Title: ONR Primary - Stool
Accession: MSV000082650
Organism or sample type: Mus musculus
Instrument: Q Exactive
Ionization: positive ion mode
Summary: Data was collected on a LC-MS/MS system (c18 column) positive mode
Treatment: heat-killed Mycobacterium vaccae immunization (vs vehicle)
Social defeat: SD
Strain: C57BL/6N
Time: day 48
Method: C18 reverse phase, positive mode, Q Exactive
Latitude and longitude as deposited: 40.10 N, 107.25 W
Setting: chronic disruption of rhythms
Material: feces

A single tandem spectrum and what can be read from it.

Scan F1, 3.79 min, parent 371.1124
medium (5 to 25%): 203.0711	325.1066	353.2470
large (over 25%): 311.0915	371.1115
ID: Likely formula C20H18O7 ([M+H]+, ion C20H19O7+). Estimated probability 0.75.
Peak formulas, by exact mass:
  371.1115 precursor
  325.1066 C19H17O5+ (CH2O2 lost)
  311.0915 C18H15O5+ (C2H4O2 lost)
  203.0711 C12H11O3+ (C8H8O4 lost)
